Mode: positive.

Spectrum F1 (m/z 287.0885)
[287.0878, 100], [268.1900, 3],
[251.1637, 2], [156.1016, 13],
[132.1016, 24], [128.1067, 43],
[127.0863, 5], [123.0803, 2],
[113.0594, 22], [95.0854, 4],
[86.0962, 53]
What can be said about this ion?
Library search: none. No confident formula. Low-mass fragments fit 156.1016 C8H14NO2+, 132.1016 C6H14NO2+, 128.1067 C7H14NO+, 127.0863 C6H11N2O+, 113.0594 C6H9O2+, 95.0854 C7H11+, 86.0962 C5H12N+. Possible markers: 86.0962 (leucine or isoleucine immonium). tR 246 s.

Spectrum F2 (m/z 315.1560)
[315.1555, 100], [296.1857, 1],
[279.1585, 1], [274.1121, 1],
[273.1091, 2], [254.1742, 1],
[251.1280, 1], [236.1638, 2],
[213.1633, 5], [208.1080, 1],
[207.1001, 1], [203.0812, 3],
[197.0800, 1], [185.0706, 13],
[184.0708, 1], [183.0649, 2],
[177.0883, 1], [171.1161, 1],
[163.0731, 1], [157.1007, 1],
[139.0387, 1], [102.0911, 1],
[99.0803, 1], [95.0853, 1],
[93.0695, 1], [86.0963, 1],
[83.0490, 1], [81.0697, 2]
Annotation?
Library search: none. No confident formula. Neutral losses: C3H6 to 273.1091. Low-mass fragments fit 171.1161 C13H15+, 157.1007 C12H13+, 139.0387 C7H7O3+, 102.0911 C5H12NO+, 99.0803 C6H11O+, 95.0853 C7H11+, 86.0963 C5H12N+, 81.0697 C6H9+. tR 248 s.

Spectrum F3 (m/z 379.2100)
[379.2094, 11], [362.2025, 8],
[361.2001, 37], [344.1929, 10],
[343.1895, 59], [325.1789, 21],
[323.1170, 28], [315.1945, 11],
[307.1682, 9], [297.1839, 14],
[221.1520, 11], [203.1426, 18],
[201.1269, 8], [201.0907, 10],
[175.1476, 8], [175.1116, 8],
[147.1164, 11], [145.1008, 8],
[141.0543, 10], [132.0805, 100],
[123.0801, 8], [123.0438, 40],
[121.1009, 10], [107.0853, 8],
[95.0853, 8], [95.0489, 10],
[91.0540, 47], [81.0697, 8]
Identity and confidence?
Ion C21H31O6+, likely [M+H]+ of C21H30O6; structure open. (p = 0.90). tR 248 s.
Annotated peaks: 379.2094: C21H31O6+ (precursor) | 361.2001: C21H29O5+ loss of H2O | 343.1895: C21H27O4+ loss of 2 H2O | 325.1789: C21H25O3+ loss of 3 H2O | 315.1945: C20H27O3+ loss of CH2O2 + H2O | 307.1682: C21H23O2+ loss of H8O4 | 297.1839: C20H25O2+ loss of CH6O4 | 203.1426: C14H19O+ loss of C7H12O5 | 201.1269: C14H17O+ loss of C7H14O5 | 201.0907: C13H13O2+ loss of C8H18O4 | 175.1476: C13H19+ | 175.1116: C12H15O+ | 147.1164: C11H15+ | 145.1008: C11H13+ | 141.0543: C7H9O3+ | 123.0801: C8H11O+ | 123.0438: C7H7O2+ | 121.1009: C9H13+ | 107.0853: C8H11+ | 95.0853: C7H11+ | 95.0489: C6H7O+ | 91.0540: C7H7+ | 81.0697: C6H9+

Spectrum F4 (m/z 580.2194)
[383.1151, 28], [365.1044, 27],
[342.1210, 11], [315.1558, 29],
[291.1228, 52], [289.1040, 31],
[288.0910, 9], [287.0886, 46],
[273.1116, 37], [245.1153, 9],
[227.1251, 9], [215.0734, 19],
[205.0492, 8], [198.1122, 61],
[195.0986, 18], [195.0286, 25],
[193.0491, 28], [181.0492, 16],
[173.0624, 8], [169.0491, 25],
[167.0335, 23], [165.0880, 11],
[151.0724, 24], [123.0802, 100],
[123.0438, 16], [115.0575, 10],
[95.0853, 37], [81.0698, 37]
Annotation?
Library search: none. Candidate ion formulas, none certain: C22H39NNaO15+, score 0.26. Low-mass fragments fit 169.0491 C8H9O4+, 123.0802 C8H11O+, 123.0438 C7H7O2+, 95.0853 C7H11+, 81.0698 C6H9+. tR 248 s.

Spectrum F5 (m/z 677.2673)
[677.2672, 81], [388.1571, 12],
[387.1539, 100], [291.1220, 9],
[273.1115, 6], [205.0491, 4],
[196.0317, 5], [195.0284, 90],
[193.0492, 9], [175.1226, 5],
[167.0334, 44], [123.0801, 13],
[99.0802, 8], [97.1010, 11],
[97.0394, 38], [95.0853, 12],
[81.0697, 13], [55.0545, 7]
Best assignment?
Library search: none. No confident formula. Low-mass fragments fit 123.0801 C8H11O+, 99.0802 C6H11O+, 97.1010 C7H13+, 97.0394 C4H5N2O+, 95.0853 C7H11+, 81.0697 C6H9+, 55.0545 C4H7+. tR 248 s.

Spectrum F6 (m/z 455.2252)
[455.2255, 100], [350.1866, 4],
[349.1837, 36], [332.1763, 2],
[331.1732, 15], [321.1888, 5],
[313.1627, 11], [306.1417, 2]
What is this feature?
[M+Na]+ of C22H32N4O5; a weak lead is CC(C)CC1NC(=O)C(C)N(C)C(=O)CNC(=O)C(C(O)c2ccccc2)N(C)C1=O or something close to it. (p = 0.52). tR 249 s.
Structure candidates for C22H32N4O5 [M+Na]+, most likely first: CC(C)CC1NC(=O)C(C)N(C)C(=O)CNC(=O)C(C(O)c2ccccc2)N(C)C1=O, p=0.52 | something else, p=0.48
Annotated peaks: 455.2255: C22H32N4NaO5+ (precursor) | 349.1837: C15H26N4NaO4+ loss of C7H6O | 331.1732: C15H24N4NaO3+ loss of C7H8O2 | 321.1888: C14H26N4NaO3+ loss of C8H6O2 | 313.1627: C15H22N4NaO2+ loss of C7H10O3 | 306.1417: C13H21N3NaO4+ loss of C9H11NO

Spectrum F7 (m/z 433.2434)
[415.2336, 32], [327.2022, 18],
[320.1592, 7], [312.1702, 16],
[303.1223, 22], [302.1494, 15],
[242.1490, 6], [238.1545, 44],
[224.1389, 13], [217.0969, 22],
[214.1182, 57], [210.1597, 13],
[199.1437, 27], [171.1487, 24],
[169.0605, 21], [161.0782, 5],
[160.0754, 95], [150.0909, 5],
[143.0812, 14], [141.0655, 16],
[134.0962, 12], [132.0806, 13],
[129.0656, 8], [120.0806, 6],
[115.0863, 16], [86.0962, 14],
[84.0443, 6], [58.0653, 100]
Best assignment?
[M+H]+ of C22H32N4O5; a weak lead is CC(C)CC1NC(=O)C(C)N(C)C(=O)CNC(=O)C(C(O)c2ccccc2)N(C)C1=O or something close to it. (p = 0.65). tR 249 s.
Structure candidates for C22H32N4O5 [M+H]+, most likely first: CC(C)CC1NC(=O)C(C)N(C)C(=O)CNC(=O)C(C(O)c2ccccc2)N(C)C1=O, p=0.65 | something else, p=0.35
Annotated peaks: 415.2336: C22H31N4O4+ loss of H2O | 327.2022: C15H27N4O4+ loss of C7H6O | 320.1592: C16H22N3O4+ loss of C6H11NO | 312.1702: C18H22N3O2+ loss of C4H11NO3 | 303.1223: C17H19O5+ loss of C5H14N4 | 302.1494: C16H20N3O3+ loss of C6H13NO2 | 242.1490: C11H20N3O3+ loss of C11H13NO2 | 238.1545: C12H20N3O2+ loss of C10H13NO3 | 224.1389: C11H18N3O2+ | 217.0969: C12H13N2O2+ | 214.1182: C9H16N3O3+ | 210.1597: C11H20N3O+ | 199.1437: C10H19N2O2+ | 171.1487: C9H19N2O+ | 169.0605: C7H9N2O3+ | 160.0754: C10H10NO+ | 150.0909: C9H12NO+ | 143.0812: C6H11N2O2+ | 141.0655: C6H9N2O2+ | 134.0962: C9H12N+ | 132.0806: C9H10N+ | 129.0656: C5H9N2O2+ | 120.0806: C8H10N+ | 115.0863: C5H11N2O+ | 86.0962: C5H12N+ | 84.0443: C4H6NO+ | 58.0653: C3H8N+

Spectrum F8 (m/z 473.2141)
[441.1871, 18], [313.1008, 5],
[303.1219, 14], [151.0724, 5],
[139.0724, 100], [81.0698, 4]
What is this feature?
Tentative composition C24H34NaO8+. (p = 0.51). tR 249 s.
Annotated peaks: 441.1871: C23H30NaO7+ loss of CH4O | 303.1219: C17H19O5+ loss of C7H15NaO3 | 151.0724: C7H12NaO2+ | 139.0724: C6H12NaO2+ | 81.0698: C6H9+

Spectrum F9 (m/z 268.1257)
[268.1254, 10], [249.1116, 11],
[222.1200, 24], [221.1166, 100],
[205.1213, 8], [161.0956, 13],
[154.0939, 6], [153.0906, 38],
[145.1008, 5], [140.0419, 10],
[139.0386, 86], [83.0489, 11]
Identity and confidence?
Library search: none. No confident formula. Low-mass fragments fit 83.0489 C5H7O+. tR 249 s.

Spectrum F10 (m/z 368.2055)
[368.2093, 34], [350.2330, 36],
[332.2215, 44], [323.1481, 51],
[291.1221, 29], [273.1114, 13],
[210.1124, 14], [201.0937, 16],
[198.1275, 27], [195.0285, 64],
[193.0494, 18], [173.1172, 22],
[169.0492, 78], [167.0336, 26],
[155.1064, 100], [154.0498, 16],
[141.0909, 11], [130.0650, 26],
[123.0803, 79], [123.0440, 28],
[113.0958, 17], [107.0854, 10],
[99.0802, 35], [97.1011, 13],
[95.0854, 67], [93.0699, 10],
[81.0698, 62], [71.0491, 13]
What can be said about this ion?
Tentative composition C19H30NO6+. (p = 0.81). tR 250 s.
Annotated peaks: 368.2093: C19H30NO6+ (precursor) | 323.1481: C17H23O6+ loss of C2H7N | 291.1221: C16H19O5+ loss of C3H11NO | 273.1114: C16H17O4+ loss of C3H13NO2 | 210.1124: C11H16NO3+ loss of C8H14O3 | 198.1275: C14H16N+ loss of C5H14O6 | 195.0285: C9H7O5+ loss of C10H23NO | 193.0494: C10H9O4+ loss of C9H21NO2 | 173.1172: C9H17O3+ loss of C10H13NO3 | 169.0492: C8H9O4+ loss of C11H21NO2 | 167.0336: C8H7O4+ | 155.1064: C9H15O2+ | 154.0498: C7H8NO3+ | 141.0909: C8H13O2+ | 123.0803: C8H11O+ | 123.0440: C7H7O2+ | 113.0958: C7H13O+ | 107.0854: C8H11+ | 99.0802: C6H11O+ | 97.1011: C7H13+ | 95.0854: C7H11+ | 93.0699: C7H9+ | 81.0698: C6H9+ | 71.0491: C4H7O+

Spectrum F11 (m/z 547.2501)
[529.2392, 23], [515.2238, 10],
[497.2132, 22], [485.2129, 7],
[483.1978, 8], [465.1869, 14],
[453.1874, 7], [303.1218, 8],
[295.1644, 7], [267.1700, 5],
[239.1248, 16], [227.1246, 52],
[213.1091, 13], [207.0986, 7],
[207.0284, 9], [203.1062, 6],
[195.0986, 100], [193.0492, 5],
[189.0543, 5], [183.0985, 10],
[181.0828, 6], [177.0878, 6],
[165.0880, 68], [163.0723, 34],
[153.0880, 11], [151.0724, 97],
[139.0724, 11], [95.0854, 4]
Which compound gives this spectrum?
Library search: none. Candidate ion formulas, none certain: C27H40NaO10+, score 0.16. Neutral losses: H2O to 529.2392, CH4O to 515.2238. tR 250 s.

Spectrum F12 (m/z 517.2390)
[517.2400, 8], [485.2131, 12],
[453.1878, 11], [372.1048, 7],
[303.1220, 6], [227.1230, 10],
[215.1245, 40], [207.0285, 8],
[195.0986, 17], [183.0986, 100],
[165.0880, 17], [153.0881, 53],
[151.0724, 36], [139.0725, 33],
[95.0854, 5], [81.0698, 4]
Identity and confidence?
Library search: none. Candidate ion formulas, none certain: C26H38NaO9+, score 0.10. Neutral losses: CH4O to 485.2131. tR 251 s.

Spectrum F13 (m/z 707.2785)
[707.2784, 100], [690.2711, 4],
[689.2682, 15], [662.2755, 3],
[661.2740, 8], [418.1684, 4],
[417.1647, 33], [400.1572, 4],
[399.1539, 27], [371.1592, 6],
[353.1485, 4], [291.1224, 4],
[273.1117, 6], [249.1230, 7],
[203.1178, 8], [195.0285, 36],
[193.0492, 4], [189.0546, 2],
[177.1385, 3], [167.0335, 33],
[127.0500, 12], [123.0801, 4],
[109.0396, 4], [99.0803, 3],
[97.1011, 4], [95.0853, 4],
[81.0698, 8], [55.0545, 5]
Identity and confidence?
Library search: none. Candidate ion formulas, none certain: C35H42F3N2O10+, score 0.64; C37H43N2O12+, score 0.21. The first would be C35H41F3N2O10 as [M+H]+. If C35H42F3N2O10+: main product ions: 689.2682 C35H40F3N2O9+, 661.2740 C34H40F3N2O8+, 399.1539 C21H23N2O6+, 353.1485 C20H21N2O4+, 273.1117 C16H17O4+, 249.1230 C13H17N2O3+, 195.0285 C9H7O5+, 193.0492 C10H9O4+, 167.0335 C8H7O4+, 127.0500 C5H7N2O2+, 123.0801 C8H11O+, 109.0396 C5H5N2O+, 99.0803 C6H11O+, 97.1011 C7H13+, 95.0853 C7H11+, 81.0698 C6H9+, 55.0545 C4H7+. Neutral losses: H2O to 689.2682, CH2O2 to 661.2740. tR 251 s.

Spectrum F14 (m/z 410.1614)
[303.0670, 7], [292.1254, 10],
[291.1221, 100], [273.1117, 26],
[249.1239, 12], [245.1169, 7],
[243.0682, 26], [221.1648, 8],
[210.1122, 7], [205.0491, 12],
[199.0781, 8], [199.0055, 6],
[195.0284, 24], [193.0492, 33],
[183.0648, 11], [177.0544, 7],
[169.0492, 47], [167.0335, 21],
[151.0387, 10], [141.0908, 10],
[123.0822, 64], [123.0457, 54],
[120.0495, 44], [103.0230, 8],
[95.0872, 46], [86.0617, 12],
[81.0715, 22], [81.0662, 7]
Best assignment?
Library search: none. No confident formula. Low-mass fragments fit 169.0492 C8H9O4+, 141.0908 C8H13O2+. tR 252 s.

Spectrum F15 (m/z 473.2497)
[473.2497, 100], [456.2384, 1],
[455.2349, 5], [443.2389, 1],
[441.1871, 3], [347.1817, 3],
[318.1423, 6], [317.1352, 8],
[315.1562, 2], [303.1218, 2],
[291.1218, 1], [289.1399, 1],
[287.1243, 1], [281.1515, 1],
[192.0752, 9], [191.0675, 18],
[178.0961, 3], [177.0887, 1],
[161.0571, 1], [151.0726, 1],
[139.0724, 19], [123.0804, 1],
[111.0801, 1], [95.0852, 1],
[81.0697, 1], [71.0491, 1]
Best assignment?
Ion C25H38NaO7+, likely [M+Na]+ of C25H38O7; structure open. (p = 0.88). tR 253 s.
Annotated peaks: 473.2497: C25H38NaO7+ (precursor) | 443.2389: C24H36NaO6+ loss of CH2O | 347.1817: C18H28NaO5+ loss of C7H10O2 | 318.1423: C16H23NaO5+• | 317.1352: C16H22NaO5+ loss of C9H16O2 | 315.1562: C17H24NaO4+ loss of C8H14O3 | 303.1218: C17H19O5+ loss of C8H19NaO2 | 291.1218: C16H19O5+ loss of C9H19NaO2 | 289.1399: C15H22NaO4+ loss of C10H16O3 | 287.1243: C15H20NaO4+ loss of C10H18O3 | 281.1515: C17H22NaO2+ loss of C8H16O5 | 191.0675: C9H12NaO3+ | 177.0887: C9H14NaO2+ | 161.0571: C8H10NaO2+ | 151.0726: C7H12NaO2+ | 139.0724: C6H12NaO2+ | 123.0804: C8H11O+ | 111.0801: C7H11O+ | 95.0852: C7H11+ | 81.0697: C6H9+ | 71.0491: C4H7O+

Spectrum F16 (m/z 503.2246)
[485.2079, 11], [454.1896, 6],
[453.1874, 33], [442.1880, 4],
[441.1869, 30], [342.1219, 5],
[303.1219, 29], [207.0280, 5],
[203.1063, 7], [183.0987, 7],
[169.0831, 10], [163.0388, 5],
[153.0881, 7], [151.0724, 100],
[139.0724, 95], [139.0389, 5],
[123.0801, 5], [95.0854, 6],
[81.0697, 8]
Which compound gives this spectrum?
Ion C25H36NaO9+, likely [M+Na]+ of C25H36O9; structure open. This scan alone may not settle the call. (p = 0.81). tR 253 s.
Annotated peaks: 441.1869: C23H30NaO7+ loss of C2H6O2 | 303.1219: C17H19O5+ | 207.0280: C10H7O5+ | 203.1063: C13H15O2+ | 183.0987: C8H16NaO3+ | 169.0831: C7H14NaO3+ | 163.0388: C9H7O3+ | 153.0881: C7H14NaO2+ | 151.0724: C7H12NaO2+ | 139.0724: C6H12NaO2+ | 139.0389: C7H7O3+ | 123.0801: C8H11O+ | 95.0854: C7H11+ | 81.0697: C6H9+

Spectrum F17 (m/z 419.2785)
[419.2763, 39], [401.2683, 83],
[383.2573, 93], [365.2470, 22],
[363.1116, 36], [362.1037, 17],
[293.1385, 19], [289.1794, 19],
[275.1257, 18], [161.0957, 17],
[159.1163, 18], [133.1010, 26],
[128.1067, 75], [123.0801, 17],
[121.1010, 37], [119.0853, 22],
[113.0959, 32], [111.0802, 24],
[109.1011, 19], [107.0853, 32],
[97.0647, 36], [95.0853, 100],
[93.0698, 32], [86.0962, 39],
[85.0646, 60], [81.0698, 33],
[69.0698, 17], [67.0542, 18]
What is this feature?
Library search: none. No confident formula. Neutral losses: H2O to 401.2683, 2 H2O to 383.2573, 3 H2O to 365.2470. Low-mass fragments fit 159.1163 C12H15+, 133.1010 C10H13+, 128.1067 C7H14NO+, 123.0801 C8H11O+, 121.1010 C9H13+, 119.0853 C9H11+, 113.0959 C7H13O+, 111.0802 C7H11O+, 109.1011 C8H13+, 107.0853 C8H11+, 97.0647 C6H9O+, 95.0853 C7H11+, 93.0698 C7H9+, 86.0962 C5H12N+, 85.0646 C5H9O+, 81.0698 C6H9+, 69.0698 C5H9+, 67.0542 C5H7+. Possible markers: 86.0962 (leucine or isoleucine immonium). tR 253 s.

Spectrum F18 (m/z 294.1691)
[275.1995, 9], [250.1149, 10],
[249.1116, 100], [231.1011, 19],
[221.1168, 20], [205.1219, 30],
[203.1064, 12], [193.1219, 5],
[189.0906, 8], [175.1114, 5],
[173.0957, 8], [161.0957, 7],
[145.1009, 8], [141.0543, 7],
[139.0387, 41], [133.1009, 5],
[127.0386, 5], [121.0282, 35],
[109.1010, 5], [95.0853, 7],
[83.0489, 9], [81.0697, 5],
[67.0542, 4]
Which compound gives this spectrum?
Tentative composition C16H24NO4+. (p = 0.81). tR 254 s.
Annotated peaks: 249.1116: C14H17O4+ loss of C2H7N | 231.1011: C14H15O3+ loss of C2H9NO | 221.1168: C13H17O3+ loss of C3H7NO | 205.1219: C13H17O2+ loss of C3H7NO2 | 203.1064: C13H15O2+ loss of C3H9NO2 | 193.1219: C12H17O2+ loss of C4H7NO2 | 189.0906: C12H13O2+ loss of C4H11NO2 | 175.1114: C12H15O+ loss of C4H9NO3 | 173.0957: C12H13O+ loss of C4H11NO3 | 161.0957: C11H13O+ loss of C5H11NO3 | 145.1009: C11H13+ loss of C5H11NO4 | 141.0543: C7H9O3+ loss of C9H15NO | 139.0387: C7H7O3+ loss of C9H17NO | 133.1009: C10H13+ loss of C6H11NO4 | 127.0386: C6H7O3+ loss of C10H17NO | 121.0282: C7H5O2+ loss of C9H19NO2 | 109.1010: C8H13+ loss of C8H11NO4 | 95.0853: C7H11+ loss of C9H13NO4 | 83.0489: C5H7O+ | 81.0697: C6H9+ | 67.0542: C5H7+

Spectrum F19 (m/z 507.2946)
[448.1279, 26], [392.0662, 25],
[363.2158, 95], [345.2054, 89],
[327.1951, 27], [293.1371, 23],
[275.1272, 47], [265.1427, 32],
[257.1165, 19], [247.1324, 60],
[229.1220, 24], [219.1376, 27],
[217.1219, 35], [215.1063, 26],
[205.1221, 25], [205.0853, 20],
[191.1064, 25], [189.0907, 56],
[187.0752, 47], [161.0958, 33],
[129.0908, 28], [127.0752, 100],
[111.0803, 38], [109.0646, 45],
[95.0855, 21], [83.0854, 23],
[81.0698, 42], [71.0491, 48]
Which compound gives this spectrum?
Tentative composition C28H43O8+. (p = 0.81). tR 255 s.
Annotated peaks: 363.2158: C21H31O5+ loss of C7H12O3 | 345.2054: C21H29O4+ loss of C7H14O4 | 327.1951: C21H27O3+ loss of C7H16O5 | 293.1371: C16H21O5+ | 275.1272: C16H19O4+ | 265.1427: C15H21O4+ | 257.1165: C16H17O3+ | 247.1324: C15H19O3+ | 229.1220: C15H17O2+ | 219.1376: C14H19O2+ | 217.1219: C14H17O2+ | 215.1063: C14H15O2+ | 205.1221: C13H17O2+ | 205.0853: C12H13O3+ | 191.1064: C12H15O2+ | 189.0907: C12H13O2+ | 187.0752: C12H11O2+ | 161.0958: C11H13O+ | 129.0908: C7H13O2+ | 127.0752: C7H11O2+ | 111.0803: C7H11O+ | 109.0646: C7H9O+ | 95.0855: C7H11+ | 83.0854: C6H11+ | 81.0698: C6H9+ | 71.0491: C4H7O+

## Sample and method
Organism or sample type: Alternaria
MS platform: Q Exactive
Method: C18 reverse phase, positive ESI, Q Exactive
Extract: ethyl acetate
Time: 3 weeks
Material: fungal culture extract
Title: Chemical and Genetic Fungal Diversity
Keywords: LCMS, ALTERNARIA
Repository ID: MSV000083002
